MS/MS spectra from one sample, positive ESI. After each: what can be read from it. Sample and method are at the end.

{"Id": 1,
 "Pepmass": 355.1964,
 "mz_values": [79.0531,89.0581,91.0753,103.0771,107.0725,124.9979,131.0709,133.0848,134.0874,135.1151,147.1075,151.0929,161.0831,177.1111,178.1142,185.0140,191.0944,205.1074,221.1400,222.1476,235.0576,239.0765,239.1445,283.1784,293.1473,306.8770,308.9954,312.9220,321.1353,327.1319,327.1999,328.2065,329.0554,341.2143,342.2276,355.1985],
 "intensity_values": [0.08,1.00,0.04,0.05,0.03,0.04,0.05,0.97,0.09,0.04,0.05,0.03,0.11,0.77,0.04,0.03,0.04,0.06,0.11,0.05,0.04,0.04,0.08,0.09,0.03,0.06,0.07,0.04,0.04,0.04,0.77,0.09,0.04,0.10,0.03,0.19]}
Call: Tentative composition C15H31O9+. A better scan would help confirm this. Observed at 2.8 min.
Chance of each structure for C15H30O9 [M+H]+: 0.27 O=C(O)CCOCCOCCOCCOCCOCCOCCO | 0.07 COC(=O)COCCOCCOCCOCCOCCOCCO | 0.66 none of these
Peaks: 355.1985 = C15H31O9+ precursor | 327.1999 = C14H31O8+ loss of CO | 205.1074 = C9H17O5+ | 131.0709 = C6H11O3+ | 91.0753 = C4H11O2+ | 79.0531 = C6H7+

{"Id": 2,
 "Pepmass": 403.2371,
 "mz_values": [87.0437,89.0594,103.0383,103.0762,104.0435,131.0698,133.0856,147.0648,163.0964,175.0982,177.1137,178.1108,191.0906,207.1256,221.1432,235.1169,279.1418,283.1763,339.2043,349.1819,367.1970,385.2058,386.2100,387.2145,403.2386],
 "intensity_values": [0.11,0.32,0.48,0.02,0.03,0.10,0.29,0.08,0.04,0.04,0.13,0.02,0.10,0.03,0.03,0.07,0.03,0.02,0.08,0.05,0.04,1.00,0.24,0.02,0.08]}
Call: Likely magnesium adduct ion: MgC14H36N4O6Na+. Observed at 2.7 min.

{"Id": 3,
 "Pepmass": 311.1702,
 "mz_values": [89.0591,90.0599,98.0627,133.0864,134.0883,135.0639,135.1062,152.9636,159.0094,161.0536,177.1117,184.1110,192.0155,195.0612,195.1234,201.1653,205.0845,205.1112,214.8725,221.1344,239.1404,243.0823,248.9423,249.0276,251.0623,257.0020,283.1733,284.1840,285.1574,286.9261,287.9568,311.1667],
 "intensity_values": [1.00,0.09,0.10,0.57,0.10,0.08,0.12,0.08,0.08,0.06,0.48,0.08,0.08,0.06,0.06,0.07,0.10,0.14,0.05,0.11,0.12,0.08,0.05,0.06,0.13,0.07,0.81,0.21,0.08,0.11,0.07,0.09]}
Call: C13H27O8+; most likely C13H26O8 as [M+H]+. No structure assigned. A better scan would help confirm this. Observed at 2.6 min.
Chance of each structure for C13H26O8 [M+H]+: 0.21 O=C(O)CCOCCOCCOCCOCCOCCO | 0.11 COC(=O)COCCOCCOCCOCCOCCO | 0.04 O=COCCOCCOCCOCCOCCOCCO | 0.64 none of these
Peaks: 311.1667 = C13H27O8+ precursor | 283.1733 = C12H27O7+ loss of CO | 195.1234 = C8H19O5+ | 135.0639 = C5H11O4+ | 89.0591 = C4H9O2+

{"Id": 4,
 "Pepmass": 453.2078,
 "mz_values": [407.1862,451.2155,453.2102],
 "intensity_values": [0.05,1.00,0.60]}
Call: Tentative composition C24H31F2O6+. A better scan would help confirm this. Some main peaks are unassigned, so the spectrum may be mixed. Observed at 2.7 min.

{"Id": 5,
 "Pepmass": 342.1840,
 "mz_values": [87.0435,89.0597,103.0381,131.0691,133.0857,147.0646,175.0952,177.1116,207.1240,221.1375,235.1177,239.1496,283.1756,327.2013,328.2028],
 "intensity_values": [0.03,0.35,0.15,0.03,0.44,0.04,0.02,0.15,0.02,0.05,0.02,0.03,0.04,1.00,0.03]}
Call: Likely magnesium adduct ion: MgC18H28N3S+. Observed at 2.5 min.

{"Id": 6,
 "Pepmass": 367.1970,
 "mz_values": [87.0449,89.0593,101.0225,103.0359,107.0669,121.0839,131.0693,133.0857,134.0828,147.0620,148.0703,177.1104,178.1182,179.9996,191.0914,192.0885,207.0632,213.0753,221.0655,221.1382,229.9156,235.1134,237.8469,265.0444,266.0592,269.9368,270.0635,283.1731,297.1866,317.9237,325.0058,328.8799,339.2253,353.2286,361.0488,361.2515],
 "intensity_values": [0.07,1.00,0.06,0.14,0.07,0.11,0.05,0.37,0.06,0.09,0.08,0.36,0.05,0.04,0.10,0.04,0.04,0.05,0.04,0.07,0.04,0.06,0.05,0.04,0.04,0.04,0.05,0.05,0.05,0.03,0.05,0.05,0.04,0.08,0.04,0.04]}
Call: C16H31O9+; most likely C16H30O9 as [M+H]+. No structure assigned. Observed at 2.6 min.
Peaks: 283.1731 = C12H27O7+ loss of C4H4O2 | 221.1382 = C10H21O5+ | 221.0655 = C8H13O7+ | 191.0914 = C8H15O5+ | 131.0693 = C6H11O3+ | 101.0225 = C4H5O3+ | 89.0593 = C4H9O2+

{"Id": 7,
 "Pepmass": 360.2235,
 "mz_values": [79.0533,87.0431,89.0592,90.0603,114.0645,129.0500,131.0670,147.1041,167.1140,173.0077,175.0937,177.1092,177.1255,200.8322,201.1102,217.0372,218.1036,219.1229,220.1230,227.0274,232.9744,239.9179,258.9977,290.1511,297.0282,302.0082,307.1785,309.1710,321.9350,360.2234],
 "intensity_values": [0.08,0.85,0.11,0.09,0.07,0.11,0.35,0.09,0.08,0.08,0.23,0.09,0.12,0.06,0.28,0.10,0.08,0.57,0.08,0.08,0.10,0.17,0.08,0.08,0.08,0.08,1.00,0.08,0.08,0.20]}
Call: Low-mass fragments fit 89.0592 C4H9O2+, 87.0431 C4H7O2+, 79.0533 C6H7+. Formula: undetermined. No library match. Observed at 2.4 min.

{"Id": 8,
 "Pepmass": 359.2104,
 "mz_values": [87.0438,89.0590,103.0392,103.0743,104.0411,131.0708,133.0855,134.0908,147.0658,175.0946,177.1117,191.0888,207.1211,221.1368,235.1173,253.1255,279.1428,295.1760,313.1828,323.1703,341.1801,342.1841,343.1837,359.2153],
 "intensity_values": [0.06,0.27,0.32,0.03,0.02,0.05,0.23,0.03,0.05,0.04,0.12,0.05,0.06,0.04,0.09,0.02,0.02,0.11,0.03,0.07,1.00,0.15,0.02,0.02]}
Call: Likely magnesium adduct ion: MgC17H35O4S+. Observed at 2.5 min.

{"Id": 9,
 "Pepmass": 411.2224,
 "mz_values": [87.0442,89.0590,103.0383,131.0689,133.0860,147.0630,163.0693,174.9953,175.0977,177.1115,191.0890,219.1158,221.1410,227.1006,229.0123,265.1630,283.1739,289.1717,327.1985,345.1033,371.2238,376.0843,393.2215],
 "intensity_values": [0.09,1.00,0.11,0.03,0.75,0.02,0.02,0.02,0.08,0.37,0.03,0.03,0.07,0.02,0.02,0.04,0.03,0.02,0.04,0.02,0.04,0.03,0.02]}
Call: Tentative composition C18H35O10+. Another ion of the same compound would help confirm this. Observed at 2.7 min.
Peaks: 327.1985 = C14H31O8+ loss of C4H4O2 | 103.0383 = C4H7O3+ | 89.0590 = C4H9O2+ | 87.0442 = C4H7O2+

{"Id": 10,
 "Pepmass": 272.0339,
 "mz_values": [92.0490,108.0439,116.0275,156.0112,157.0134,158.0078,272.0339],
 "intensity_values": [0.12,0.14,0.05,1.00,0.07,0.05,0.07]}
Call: Tentatively sulfamethizole, Cc1nnc(NS(=O)(=O)c2ccc(N)cc2)s1 (C9H10N4O2S2, [M+H]+). What was isolated is the M+1 isotope of that ion. Observed at 2.7 min.

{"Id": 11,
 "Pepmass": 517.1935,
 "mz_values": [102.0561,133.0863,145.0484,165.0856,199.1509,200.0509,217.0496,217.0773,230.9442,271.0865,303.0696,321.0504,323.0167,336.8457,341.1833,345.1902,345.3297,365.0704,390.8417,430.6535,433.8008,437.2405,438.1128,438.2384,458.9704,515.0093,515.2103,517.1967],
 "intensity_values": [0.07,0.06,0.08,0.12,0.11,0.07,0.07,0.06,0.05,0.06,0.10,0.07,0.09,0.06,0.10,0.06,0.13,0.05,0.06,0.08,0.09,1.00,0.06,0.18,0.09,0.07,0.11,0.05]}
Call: Tentative composition C18H38NaO13S+. Another ion of the same compound would help confirm this. Some main peaks are unassigned, so the spectrum may be mixed. Observed at 2.6 min.

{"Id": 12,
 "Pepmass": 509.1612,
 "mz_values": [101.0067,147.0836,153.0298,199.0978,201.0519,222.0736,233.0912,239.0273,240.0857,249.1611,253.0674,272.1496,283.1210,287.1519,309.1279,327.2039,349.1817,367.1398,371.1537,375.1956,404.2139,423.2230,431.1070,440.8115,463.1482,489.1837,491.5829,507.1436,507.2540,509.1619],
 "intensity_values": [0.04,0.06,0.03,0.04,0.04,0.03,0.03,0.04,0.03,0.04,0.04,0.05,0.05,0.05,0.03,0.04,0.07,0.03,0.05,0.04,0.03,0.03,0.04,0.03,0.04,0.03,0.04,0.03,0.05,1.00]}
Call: Tentative composition C22H30NaO12+. A better scan would help confirm this. Observed at 2.4 min.

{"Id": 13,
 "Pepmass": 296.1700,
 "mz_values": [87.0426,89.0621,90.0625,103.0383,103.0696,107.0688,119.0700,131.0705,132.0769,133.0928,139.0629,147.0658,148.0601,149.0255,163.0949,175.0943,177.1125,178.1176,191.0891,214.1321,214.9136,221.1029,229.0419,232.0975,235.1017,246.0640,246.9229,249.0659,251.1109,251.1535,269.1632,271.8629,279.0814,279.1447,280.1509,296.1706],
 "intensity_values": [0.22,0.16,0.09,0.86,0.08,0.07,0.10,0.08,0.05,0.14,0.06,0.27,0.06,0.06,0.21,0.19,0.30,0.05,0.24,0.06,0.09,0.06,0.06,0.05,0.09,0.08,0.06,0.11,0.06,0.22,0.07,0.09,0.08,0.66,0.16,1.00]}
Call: Tentatively 1,4,7,10,13,16-hexaoxacyclooctadecan-2-one, O=C1COCCOCCOCCOCCOCCO1 (C12H22O7, [M+NH4]+). A better scan would help confirm this. Observed at 2.6 min.
Chance of each structure for C12H22O7 [M+NH4]+: 0.60 1,4,7,10,13,16-hexaoxacyclooctadecan-2-one, O=C1COCCOCCOCCOCCOCCO1 | 0.40 none of these
Peaks: 296.1706 = C12H26NO7+ precursor | 279.1447 = C12H23O7+ loss of NH3 | 251.1109 = C10H19O7+ loss of C2H7N | 221.1029 = C9H17O6+ loss of C3H9NO | 147.0658 = C6H11O4+ | 131.0705 = C6H11O3+ | 119.0700 = C5H11O3+ | 103.0383 = C4H7O3+

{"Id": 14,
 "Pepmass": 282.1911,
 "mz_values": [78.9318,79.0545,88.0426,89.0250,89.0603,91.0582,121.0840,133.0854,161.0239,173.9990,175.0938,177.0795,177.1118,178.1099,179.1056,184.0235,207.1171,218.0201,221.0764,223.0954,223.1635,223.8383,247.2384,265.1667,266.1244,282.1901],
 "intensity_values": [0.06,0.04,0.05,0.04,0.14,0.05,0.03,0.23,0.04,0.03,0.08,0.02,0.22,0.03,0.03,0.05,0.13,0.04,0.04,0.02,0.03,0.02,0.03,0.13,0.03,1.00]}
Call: Tentative composition C12H28NO6+. Observed at 2.6 min.

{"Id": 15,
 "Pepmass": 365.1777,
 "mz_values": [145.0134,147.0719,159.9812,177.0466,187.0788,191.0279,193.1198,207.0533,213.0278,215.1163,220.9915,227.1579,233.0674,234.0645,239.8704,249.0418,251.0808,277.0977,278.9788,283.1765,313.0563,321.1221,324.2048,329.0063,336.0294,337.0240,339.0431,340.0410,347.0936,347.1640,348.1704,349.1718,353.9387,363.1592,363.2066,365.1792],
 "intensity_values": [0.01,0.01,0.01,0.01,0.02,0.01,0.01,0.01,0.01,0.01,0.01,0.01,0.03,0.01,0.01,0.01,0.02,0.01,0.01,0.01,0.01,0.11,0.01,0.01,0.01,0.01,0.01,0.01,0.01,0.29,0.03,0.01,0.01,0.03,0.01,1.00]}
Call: Tentatively Cc1ccc(C2C=C(c3ccc(F)cc3)Nc3nc(CCCO)nn32)cc1 (C21H21FN4O, [M+H]+). A better scan would help confirm this. Observed at 2.4 min.
Chance of each structure for C21H21FN4O [M+H]+: 0.52 Cc1ccc(C2C=C(c3ccc(F)cc3)Nc3nc(CCCO)nn32)cc1 | 0.48 none of these
Peaks: 365.1792 = C21H22FN4O+ precursor | 347.1640 = C21H20FN4+ loss of H2O

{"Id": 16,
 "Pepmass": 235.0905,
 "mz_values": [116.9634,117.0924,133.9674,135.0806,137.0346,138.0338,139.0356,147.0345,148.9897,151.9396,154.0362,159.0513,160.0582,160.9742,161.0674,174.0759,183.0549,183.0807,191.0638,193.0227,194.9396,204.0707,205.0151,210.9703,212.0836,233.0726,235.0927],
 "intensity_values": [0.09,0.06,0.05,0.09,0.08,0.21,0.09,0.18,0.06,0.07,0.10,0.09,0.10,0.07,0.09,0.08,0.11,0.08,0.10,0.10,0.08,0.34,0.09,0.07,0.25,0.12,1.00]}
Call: Neutral losses: C2H5NO2 to 160.0582. Low-mass fragments fit 135.0806 C9H11O+. Formula: undetermined. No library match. Observed at 2.8 min.

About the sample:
Organism or sample type: Homo sapiens
Mass spectrometer: maXis
Study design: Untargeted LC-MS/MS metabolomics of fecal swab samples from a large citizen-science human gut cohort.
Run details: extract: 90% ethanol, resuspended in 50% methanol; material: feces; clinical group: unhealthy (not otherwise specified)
Dataset: AmericanGut3K dataset
